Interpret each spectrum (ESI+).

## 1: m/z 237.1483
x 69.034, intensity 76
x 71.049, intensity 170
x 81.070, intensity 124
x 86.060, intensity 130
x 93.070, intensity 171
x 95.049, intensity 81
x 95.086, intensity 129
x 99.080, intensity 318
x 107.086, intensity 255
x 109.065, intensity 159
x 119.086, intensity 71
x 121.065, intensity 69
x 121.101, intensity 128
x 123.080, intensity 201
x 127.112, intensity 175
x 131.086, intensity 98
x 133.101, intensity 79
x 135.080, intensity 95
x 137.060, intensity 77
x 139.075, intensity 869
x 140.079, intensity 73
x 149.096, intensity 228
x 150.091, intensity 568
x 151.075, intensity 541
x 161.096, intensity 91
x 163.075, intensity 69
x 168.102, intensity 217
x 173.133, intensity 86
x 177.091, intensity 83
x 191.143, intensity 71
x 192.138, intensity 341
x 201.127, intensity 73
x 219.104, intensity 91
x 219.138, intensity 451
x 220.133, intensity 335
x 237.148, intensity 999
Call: Ion C14H21O3+, likely [M+H]+ of C14H20O3; structure open. Estimated probability 0.86. Retention 155 s.
Peak formulas, by exact mass: 69.034 = C4H5O+ | 71.049 = C4H7O+ | 81.070 = C6H9+ | 93.070 = C7H9+ | 95.049 = C6H7O+ | 95.086 = C7H11+ | 99.080 = C6H11O+ | 107.086 = C8H11+ | 109.065 = C7H9O+ | 119.086 = C9H11+ | 121.065 = C8H9O+ | 121.101 = C9H13+ | 123.080 = C8H11O+ | 127.112 = C8H15O+ | 131.086 = C10H11+ | 133.101 = C10H13+ | 135.080 = C9H11O+ | 137.060 = C8H9O2+ | 139.075 = C8H11O2+ loss of C6H10O | 149.096 = C10H13O+ loss of C4H8O2 | 151.075 = C9H11O2+ loss of C5H10O | 161.096 = C11H13O+ loss of C3H8O2 | 163.075 = C10H11O2+ loss of C4H10O | 173.133 = C13H17+ loss of CH2O2 + H2O | 177.091 = C11H13O2+ loss of C3H8O | 191.143 = C13H19O+ loss of CH2O2 | 201.127 = C14H17O+ loss of 2 H2O | 219.138 = C14H19O2+ loss of H2O | 237.148 = precursor

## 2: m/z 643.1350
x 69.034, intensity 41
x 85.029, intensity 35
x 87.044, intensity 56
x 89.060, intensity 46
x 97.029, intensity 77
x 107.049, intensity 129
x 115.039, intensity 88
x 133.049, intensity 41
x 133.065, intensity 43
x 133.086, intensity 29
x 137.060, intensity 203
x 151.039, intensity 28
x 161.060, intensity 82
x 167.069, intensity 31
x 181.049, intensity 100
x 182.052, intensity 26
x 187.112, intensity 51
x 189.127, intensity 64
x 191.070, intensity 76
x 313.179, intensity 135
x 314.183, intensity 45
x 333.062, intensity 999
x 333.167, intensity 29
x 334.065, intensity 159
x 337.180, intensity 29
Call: Likely Sulfadimethoxine, COc1cc(NS(=O)(=O)c2ccc(N)cc2)nc(OC)n1 (C12H14N4O4S, [2M+Na]+). Class: Benzene and substituted derivatives. This ion alone may not settle the call. Estimated probability 0.73. Retention 155 s.
Peak formulas, by exact mass: 69.034 = C4H5O+ | 87.044 = C4H7O2+ | 89.060 = C4H9O2+ | 97.029 = C5H5O2+ | 107.049 = C7H7O+ | 115.039 = C5H7O3+ | 133.065 = C9H9O+ | 187.112 = C13H15O+ | 189.127 = C13H17O+

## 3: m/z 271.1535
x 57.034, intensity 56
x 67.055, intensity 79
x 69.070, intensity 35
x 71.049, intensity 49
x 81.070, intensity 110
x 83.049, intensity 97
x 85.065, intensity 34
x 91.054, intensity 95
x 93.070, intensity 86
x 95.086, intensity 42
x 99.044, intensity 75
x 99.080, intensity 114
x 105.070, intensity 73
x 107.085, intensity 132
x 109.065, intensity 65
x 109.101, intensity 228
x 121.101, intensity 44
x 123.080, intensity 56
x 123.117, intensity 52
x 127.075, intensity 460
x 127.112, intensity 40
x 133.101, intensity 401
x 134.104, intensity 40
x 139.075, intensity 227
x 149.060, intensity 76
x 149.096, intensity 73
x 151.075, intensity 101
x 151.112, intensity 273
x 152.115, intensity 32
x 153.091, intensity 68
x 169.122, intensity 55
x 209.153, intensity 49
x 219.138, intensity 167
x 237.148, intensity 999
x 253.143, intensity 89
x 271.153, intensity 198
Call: Tentative composition C14H23O5+. This scan alone may not settle the call. Estimated probability 0.71. Retention 156 s.
Peak formulas, by exact mass: 57.034 = C3H5O+ | 67.055 = C5H7+ | 71.049 = C4H7O+ | 81.070 = C6H9+ | 83.049 = C5H7O+ | 91.054 = C7H7+ | 93.070 = C7H9+ | 95.086 = C7H11+ | 99.044 = C5H7O2+ | 99.080 = C6H11O+ | 105.070 = C8H9+ | 107.085 = C8H11+ | 109.065 = C7H9O+ | 109.101 = C8H13+ | 121.101 = C9H13+ | 123.080 = C8H11O+ | 123.117 = C9H15+ | 127.075 = C7H11O2+ | 133.101 = C10H13+ | 139.075 = C8H11O2+ | 149.060 = C9H9O2+ | 149.096 = C10H13O+ | 151.075 = C9H11O2+ | 151.112 = C10H15O+ | 153.091 = C9H13O2+ | 169.122 = C10H17O2+ | 209.153 = C13H21O2+ loss of CH2O3 | 253.143 = C14H21O4+ loss of H2O | 271.153 = precursor

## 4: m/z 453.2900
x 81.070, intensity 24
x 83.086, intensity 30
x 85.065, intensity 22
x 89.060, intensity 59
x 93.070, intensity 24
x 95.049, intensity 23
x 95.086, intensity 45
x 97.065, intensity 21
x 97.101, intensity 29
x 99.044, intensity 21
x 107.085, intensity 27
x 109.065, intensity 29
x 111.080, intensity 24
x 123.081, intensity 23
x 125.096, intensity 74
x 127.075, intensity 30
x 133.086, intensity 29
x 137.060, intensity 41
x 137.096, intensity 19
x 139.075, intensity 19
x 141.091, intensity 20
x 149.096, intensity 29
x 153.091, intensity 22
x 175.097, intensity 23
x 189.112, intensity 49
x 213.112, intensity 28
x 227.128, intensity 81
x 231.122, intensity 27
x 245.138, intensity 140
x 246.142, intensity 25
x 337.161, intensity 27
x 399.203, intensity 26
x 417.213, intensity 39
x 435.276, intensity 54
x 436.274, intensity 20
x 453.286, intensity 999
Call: By mass alone: 107.085 C8H11+, 97.101 C7H13+, 95.086 C7H11+, 93.070 C7H9+, 89.060 C4H9O2+, 83.086 C6H11+, 81.070 C6H9+. Commonly read as 89.060 (polyethylene glycol unit), though other structures fit. Retention 156 s.

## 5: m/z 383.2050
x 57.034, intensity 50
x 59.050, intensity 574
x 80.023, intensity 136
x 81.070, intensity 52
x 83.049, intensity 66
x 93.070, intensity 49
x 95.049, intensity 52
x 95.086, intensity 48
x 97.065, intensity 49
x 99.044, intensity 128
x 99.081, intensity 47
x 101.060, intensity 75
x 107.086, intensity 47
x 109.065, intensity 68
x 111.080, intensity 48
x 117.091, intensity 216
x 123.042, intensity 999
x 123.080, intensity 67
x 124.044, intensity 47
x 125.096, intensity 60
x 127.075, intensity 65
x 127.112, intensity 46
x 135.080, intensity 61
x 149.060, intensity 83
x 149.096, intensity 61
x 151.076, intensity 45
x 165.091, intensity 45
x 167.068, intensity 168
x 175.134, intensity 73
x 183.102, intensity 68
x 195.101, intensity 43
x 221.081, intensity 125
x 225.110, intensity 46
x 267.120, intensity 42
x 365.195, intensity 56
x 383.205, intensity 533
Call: Tentative composition C18H32NaO7+. This ion alone may not settle the call. Estimated probability 0.61. Retention 157 s.
Peak formulas, by exact mass: 57.034 = C3H5O+ | 59.050 = C3H7O+ | 81.070 = C6H9+ | 83.049 = C5H7O+ | 93.070 = C7H9+ | 95.049 = C6H7O+ | 95.086 = C7H11+ | 97.065 = C6H9O+ | 99.044 = C5H7O2+ | 99.081 = C6H11O+ | 101.060 = C5H9O2+ | 107.086 = C8H11+ | 109.065 = C7H9O+ | 111.080 = C7H11O+ | 117.091 = C6H13O2+ | 123.042 = C5H8NaO2+ | 123.080 = C8H11O+ | 125.096 = C8H13O+ | 127.075 = C7H11O2+ | 127.112 = C8H15O+ | 135.080 = C9H11O+ | 149.060 = C9H9O2+ | 149.096 = C10H13O+ | 151.076 = C9H11O2+ | 165.091 = C10H13O2+ | 167.068 = C7H12NaO3+ | 175.134 = C9H19O3+ | 183.102 = C10H15O3+ | 195.101 = C11H15O3+ | 225.110 = C10H18NaO4+ | 267.120 = C12H20NaO5+ | 365.195 = C18H30NaO6+ loss of H2O | 383.205 = precursor

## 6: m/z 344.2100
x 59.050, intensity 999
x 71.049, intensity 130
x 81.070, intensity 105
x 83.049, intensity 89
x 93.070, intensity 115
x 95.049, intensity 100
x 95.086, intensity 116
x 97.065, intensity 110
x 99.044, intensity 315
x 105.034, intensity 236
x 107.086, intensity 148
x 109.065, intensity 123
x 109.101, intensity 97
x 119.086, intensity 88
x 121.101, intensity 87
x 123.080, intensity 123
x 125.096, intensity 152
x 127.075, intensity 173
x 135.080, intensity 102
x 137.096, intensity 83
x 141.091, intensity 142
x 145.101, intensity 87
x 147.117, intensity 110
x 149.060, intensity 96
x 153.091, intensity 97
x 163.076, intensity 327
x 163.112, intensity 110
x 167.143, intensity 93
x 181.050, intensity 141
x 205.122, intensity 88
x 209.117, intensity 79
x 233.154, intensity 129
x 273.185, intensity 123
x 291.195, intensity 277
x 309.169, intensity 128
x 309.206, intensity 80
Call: By mass alone: 147.117 C11H15+, 145.101 C11H13+, 121.101 C9H13+, 119.086 C9H11+, 109.101 C8H13+, 107.086 C8H11+, 95.086 C7H11+, 93.070 C7H9+, 81.070 C6H9+, 71.049 C4H7O+, 59.050 C3H7O+. Retention 157 s.

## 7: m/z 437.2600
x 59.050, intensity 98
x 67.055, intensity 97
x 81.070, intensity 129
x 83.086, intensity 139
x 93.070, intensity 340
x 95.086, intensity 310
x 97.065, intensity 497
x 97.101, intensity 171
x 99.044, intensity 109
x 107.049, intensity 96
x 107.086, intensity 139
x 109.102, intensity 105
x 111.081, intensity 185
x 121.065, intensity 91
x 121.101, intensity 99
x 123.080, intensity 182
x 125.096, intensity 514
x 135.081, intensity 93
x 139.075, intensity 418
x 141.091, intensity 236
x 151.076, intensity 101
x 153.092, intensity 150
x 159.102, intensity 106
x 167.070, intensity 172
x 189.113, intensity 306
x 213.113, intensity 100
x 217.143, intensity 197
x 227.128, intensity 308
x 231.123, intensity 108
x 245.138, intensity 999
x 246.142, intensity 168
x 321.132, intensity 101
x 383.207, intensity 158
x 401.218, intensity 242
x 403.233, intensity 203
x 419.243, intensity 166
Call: By mass alone: 159.102 C8H15O3+, 135.081 C9H11O+, 121.101 C9H13+, 121.065 C8H9O+, 111.081 C7H11O+, 109.102 C8H13+, 107.086 C8H11+, 97.101 C7H13+, 95.086 C7H11+, 93.070 C7H9+, 83.086 C6H11+, 81.070 C6H9+, 67.055 C5H7+, 59.050 C3H7O+. Retention 157 s.

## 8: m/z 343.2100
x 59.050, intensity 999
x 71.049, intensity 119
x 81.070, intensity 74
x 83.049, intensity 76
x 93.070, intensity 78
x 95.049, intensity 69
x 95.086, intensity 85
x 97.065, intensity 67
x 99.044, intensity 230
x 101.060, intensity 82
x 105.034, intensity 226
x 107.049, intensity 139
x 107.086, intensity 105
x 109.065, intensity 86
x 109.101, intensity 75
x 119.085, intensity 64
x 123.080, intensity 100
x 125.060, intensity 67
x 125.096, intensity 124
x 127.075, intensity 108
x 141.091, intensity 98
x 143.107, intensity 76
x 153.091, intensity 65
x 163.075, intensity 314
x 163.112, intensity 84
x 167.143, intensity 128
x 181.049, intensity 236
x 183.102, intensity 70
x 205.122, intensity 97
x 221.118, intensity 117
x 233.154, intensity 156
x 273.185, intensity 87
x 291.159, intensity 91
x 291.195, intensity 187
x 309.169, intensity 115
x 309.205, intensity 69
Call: Tentative composition C18H31O6+. Estimated probability 0.78. Retention 158 s.
Peak formulas, by exact mass: 59.050 = C3H7O+ | 71.049 = C4H7O+ | 81.070 = C6H9+ | 83.049 = C5H7O+ | 93.070 = C7H9+ | 95.049 = C6H7O+ | 95.086 = C7H11+ | 97.065 = C6H9O+ | 99.044 = C5H7O2+ | 101.060 = C5H9O2+ | 105.034 = C7H5O+ | 107.049 = C7H7O+ | 107.086 = C8H11+ | 109.065 = C7H9O+ | 109.101 = C8H13+ | 119.085 = C9H11+ | 123.080 = C8H11O+ | 125.060 = C7H9O2+ | 125.096 = C8H13O+ | 127.075 = C7H11O2+ | 141.091 = C8H13O2+ | 143.107 = C8H15O2+ | 153.091 = C9H13O2+ | 163.075 = C10H11O2+ | 163.112 = C11H15O+ | 167.143 = C11H19O+ | 181.049 = C9H9O4+ | 183.102 = C10H15O3+ | 233.154 = C15H21O2+ | 291.159 = C17H23O4+ loss of CH8O2 | 309.169 = C17H25O5+ loss of CH6O

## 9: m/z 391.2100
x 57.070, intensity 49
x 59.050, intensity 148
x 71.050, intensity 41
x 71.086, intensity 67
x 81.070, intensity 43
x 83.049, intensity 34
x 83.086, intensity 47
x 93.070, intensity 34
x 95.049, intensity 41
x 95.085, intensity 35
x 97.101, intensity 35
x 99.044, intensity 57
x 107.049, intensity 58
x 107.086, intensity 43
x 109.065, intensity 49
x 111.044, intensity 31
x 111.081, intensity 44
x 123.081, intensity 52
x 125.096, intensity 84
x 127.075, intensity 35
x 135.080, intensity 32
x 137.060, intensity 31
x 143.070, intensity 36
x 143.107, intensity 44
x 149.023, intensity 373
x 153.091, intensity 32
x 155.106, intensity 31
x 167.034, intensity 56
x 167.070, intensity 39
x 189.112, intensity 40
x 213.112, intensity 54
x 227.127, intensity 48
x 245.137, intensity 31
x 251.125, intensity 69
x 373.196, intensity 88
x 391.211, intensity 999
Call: Ion C22H31O6+, likely [M+H]+ of C22H30O6; structure open. This scan alone may not settle the call. Estimated probability 0.74. Retention 158 s.
Peak formulas, by exact mass: 57.070 = C4H9+ | 59.050 = C3H7O+ | 71.050 = C4H7O+ | 71.086 = C5H11+ | 81.070 = C6H9+ | 83.049 = C5H7O+ | 83.086 = C6H11+ | 93.070 = C7H9+ | 95.049 = C6H7O+ | 95.085 = C7H11+ | 97.101 = C7H13+ | 99.044 = C5H7O2+ | 107.049 = C7H7O+ | 107.086 = C8H11+ | 109.065 = C7H9O+ | 111.044 = C6H7O2+ | 111.081 = C7H11O+ | 123.081 = C8H11O+ | 125.096 = C8H13O+ | 127.075 = C7H11O2+ | 135.080 = C9H11O+ | 137.060 = C8H9O2+ | 143.070 = C7H11O3+ | 143.107 = C8H15O2+ | 149.023 = C8H5O3+ | 153.091 = C9H13O2+ | 155.106 = C9H15O2+ | 167.034 = C8H7O4+ | 167.070 = C9H11O3+ | 189.112 = C9H17O4+ | 213.112 = C11H17O4+ | 227.127 = C12H19O4+ | 245.137 = C12H21O5+ | 391.211 = precursor

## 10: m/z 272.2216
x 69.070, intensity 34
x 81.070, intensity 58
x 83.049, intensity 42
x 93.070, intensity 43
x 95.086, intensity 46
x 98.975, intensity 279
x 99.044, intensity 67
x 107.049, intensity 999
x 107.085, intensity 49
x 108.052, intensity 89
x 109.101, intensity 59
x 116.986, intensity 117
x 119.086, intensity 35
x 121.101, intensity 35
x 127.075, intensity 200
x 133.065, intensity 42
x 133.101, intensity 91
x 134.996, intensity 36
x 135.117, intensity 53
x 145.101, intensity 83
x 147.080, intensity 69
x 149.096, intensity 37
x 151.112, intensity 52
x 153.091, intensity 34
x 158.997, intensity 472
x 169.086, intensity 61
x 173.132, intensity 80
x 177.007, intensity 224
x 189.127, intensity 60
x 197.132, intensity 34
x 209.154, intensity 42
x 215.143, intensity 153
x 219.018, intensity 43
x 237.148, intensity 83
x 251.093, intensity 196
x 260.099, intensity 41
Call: Ion C15H30NO3+, likely [M+NH4]+ of C15H26O3; structure open. Some main peaks are unassigned, so the spectrum may be mixed. Retention 158 s.

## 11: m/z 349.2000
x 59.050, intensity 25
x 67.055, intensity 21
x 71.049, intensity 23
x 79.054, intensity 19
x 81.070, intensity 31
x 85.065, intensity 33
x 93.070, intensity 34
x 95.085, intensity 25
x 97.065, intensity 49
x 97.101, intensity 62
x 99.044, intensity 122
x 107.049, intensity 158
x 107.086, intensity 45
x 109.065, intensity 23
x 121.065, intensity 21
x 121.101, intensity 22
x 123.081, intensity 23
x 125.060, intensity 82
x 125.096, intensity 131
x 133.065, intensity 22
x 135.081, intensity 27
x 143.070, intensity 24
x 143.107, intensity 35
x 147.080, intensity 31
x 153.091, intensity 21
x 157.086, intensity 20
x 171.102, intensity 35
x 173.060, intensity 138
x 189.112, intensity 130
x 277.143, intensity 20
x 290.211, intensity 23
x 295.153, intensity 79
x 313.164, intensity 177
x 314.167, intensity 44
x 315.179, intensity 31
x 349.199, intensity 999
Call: Ion C18H30NaO5+, likely [M+Na]+ of C18H30O5; structure open. This ion alone may not settle the call. Estimated probability 0.72. Retention 158 s.
Peak formulas, by exact mass: 59.050 = C3H7O+ | 67.055 = C5H7+ | 71.049 = C4H7O+ | 79.054 = C6H7+ | 81.070 = C6H9+ | 85.065 = C5H9O+ | 93.070 = C7H9+ | 95.085 = C7H11+ | 97.065 = C6H9O+ | 97.101 = C7H13+ | 99.044 = C5H7O2+ | 107.049 = C7H7O+ | 107.086 = C8H11+ | 109.065 = C7H9O+ | 121.065 = C8H9O+ | 121.101 = C9H13+ | 123.081 = C8H11O+ | 125.060 = C7H9O2+ | 125.096 = C8H13O+ | 133.065 = C9H9O+ | 135.081 = C9H11O+ | 143.070 = C7H11O3+ | 143.107 = C8H15O2+ | 147.080 = C10H11O+ | 153.091 = C9H13O2+ | 157.086 = C8H13O3+ | 171.102 = C9H15O3+ | 173.060 = C11H9O2+ | 189.112 = C9H17O4+ | 349.199 = precursor

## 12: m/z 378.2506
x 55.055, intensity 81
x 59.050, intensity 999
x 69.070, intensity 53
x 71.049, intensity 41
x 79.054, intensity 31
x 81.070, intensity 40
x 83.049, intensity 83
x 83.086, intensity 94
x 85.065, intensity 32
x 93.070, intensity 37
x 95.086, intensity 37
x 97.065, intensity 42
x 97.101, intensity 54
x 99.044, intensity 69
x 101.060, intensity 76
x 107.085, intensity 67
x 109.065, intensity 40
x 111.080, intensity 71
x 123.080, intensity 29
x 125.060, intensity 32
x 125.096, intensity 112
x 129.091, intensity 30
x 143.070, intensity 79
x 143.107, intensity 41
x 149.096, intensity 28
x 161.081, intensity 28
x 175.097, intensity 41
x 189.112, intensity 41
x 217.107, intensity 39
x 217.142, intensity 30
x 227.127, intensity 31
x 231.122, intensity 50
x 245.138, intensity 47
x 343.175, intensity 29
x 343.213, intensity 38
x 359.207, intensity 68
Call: Ion C18H36NO7+, likely [M+NH4]+ of C18H32O7; structure open. Estimated probability 0.87. Retention 159 s.
Peak formulas, by exact mass: 55.055 = C4H7+ | 59.050 = C3H7O+ | 69.070 = C5H9+ | 71.049 = C4H7O+ | 83.049 = C5H7O+ | 83.086 = C6H11+ | 97.065 = C6H9O+ | 97.101 = C7H13+ | 99.044 = C5H7O2+ | 101.060 = C5H9O2+ | 107.085 = C8H11+ | 109.065 = C7H9O+ | 111.080 = C7H11O+ | 125.096 = C8H13O+ | 143.070 = C7H11O3+ | 143.107 = C8H15O2+ | 175.097 = C8H15O4+ | 189.112 = C9H17O4+ | 231.122 = C11H19O5+ | 245.138 = C12H21O5+

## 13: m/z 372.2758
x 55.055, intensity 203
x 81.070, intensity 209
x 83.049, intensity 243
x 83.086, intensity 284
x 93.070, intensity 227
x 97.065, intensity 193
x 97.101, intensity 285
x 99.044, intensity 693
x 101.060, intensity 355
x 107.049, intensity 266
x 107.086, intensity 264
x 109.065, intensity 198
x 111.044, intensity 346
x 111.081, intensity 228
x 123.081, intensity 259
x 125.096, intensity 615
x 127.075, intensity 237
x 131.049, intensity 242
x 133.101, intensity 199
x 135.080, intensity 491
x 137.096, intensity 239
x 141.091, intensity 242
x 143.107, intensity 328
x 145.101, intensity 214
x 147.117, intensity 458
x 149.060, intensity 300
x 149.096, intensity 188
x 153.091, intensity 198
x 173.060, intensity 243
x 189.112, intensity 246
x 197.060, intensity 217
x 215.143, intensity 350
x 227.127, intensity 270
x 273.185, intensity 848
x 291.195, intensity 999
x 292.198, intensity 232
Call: Ion C20H38NO5+, likely [M+NH4]+ of C20H34O5; structure open. This scan alone may not settle the call. Estimated probability 0.76. Retention 159 s.
Peak formulas, by exact mass: 55.055 = C4H7+ | 81.070 = C6H9+ | 83.049 = C5H7O+ | 83.086 = C6H11+ | 93.070 = C7H9+ | 97.065 = C6H9O+ | 97.101 = C7H13+ | 99.044 = C5H7O2+ | 101.060 = C5H9O2+ | 107.049 = C7H7O+ | 107.086 = C8H11+ | 109.065 = C7H9O+ | 111.044 = C6H7O2+ | 111.081 = C7H11O+ | 123.081 = C8H11O+ | 125.096 = C8H13O+ | 127.075 = C7H11O2+ | 131.049 = C9H7O+ | 133.101 = C10H13+ | 135.080 = C9H11O+ | 137.096 = C9H13O+ | 141.091 = C8H13O2+ | 143.107 = C8H15O2+ | 145.101 = C11H13+ | 147.117 = C11H15+ | 149.060 = C9H9O2+ | 149.096 = C10H13O+ | 153.091 = C9H13O2+ | 173.060 = C11H9O2+ | 189.112 = C9H17O4+ | 227.127 = C12H19O4+ | 273.185 = C18H25O2+ loss of C2H13NO3 | 291.195 = C18H27O3+ loss of C2H11NO2

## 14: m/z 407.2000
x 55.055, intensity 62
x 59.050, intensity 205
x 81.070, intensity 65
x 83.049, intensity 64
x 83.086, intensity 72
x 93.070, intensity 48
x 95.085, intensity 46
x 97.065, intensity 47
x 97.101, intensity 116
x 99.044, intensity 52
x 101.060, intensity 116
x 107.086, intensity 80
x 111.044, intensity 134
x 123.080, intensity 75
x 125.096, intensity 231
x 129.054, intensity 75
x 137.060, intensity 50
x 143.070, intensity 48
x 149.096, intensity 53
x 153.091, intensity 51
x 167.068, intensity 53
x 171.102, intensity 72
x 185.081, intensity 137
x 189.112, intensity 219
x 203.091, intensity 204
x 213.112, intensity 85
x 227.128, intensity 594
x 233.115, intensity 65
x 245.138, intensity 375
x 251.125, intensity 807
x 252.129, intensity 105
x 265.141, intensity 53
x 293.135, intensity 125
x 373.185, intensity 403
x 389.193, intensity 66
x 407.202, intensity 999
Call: By mass alone: 107.086 C8H11+, 97.101 C7H13+, 95.085 C7H11+, 93.070 C7H9+, 83.086 C6H11+, 81.070 C6H9+, 59.050 C3H7O+, 55.055 C4H7+. Retention 159 s.

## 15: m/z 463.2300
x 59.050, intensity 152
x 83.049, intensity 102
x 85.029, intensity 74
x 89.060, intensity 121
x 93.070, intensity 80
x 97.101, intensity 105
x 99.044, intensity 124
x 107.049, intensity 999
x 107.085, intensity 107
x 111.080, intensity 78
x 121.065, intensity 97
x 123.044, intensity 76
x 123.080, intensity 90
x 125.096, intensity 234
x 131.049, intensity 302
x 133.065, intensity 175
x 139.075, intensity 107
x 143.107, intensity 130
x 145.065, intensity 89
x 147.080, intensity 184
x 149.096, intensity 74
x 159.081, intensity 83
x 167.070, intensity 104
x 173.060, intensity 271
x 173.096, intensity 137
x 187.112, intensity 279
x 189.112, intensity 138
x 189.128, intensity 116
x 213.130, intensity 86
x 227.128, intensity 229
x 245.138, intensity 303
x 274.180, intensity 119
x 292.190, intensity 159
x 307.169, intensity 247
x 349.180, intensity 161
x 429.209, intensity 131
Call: Ion C25H35O8+, likely [M+H]+ of C25H34O8; structure open. This scan alone may not settle the call. Estimated probability 0.73. Retention 160 s.
Peak formulas, by exact mass: 59.050 = C3H7O+ | 83.049 = C5H7O+ | 85.029 = C4H5O2+ | 89.060 = C4H9O2+ | 93.070 = C7H9+ | 97.101 = C7H13+ | 99.044 = C5H7O2+ | 107.049 = C7H7O+ | 107.085 = C8H11+ | 111.080 = C7H11O+ | 121.065 = C8H9O+ | 123.044 = C7H7O2+ | 123.080 = C8H11O+ | 125.096 = C8H13O+ | 131.049 = C9H7O+ | 133.065 = C9H9O+ | 139.075 = C8H11O2+ | 143.107 = C8H15O2+ | 145.065 = C10H9O+ | 147.080 = C10H11O+ | 149.096 = C10H13O+ | 159.081 = C11H11O+ | 167.070 = C9H11O3+ | 173.060 = C11H9O2+ | 173.096 = C12H13O+ | 187.112 = C13H15O+ | 189.112 = C9H17O4+ | 189.128 = C13H17O+ | 227.128 = C12H19O4+ | 245.138 = C12H21O5+ | 349.180 = C23H25O3+

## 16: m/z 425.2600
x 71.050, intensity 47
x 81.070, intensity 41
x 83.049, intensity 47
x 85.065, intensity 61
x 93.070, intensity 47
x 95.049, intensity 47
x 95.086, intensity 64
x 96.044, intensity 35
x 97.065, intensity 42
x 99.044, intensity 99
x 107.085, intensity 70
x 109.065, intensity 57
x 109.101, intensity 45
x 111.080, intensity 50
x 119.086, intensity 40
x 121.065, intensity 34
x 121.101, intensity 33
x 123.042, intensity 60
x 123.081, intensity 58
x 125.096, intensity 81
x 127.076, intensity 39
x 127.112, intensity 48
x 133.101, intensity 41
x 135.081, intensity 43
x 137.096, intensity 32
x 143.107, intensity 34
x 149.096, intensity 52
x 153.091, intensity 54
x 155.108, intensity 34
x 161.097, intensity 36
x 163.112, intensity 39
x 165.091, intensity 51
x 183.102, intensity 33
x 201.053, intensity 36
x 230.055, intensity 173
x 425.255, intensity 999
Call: By mass alone: 163.112 C11H15O+, 143.107 C8H15O2+, 135.081 C9H11O+, 133.101 C10H13+, 127.076 C7H11O2+, 121.101 C9H13+, 119.086 C9H11+, 109.101 C8H13+, 107.085 C8H11+, 95.086 C7H11+, 93.070 C7H9+, 83.049 C5H7O+, 81.070 C6H9+, 71.050 C4H7O+. Retention 160 s.

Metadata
Sample origin: Homo sapiens
Acquired on: Q Exactive
Study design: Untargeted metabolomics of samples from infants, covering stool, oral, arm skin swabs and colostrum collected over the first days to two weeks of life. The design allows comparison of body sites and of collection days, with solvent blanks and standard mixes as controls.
Time: day 4
Method: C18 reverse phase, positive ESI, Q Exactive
Extract: ethanol-water (9:1)
Material: arm skin swab
Repository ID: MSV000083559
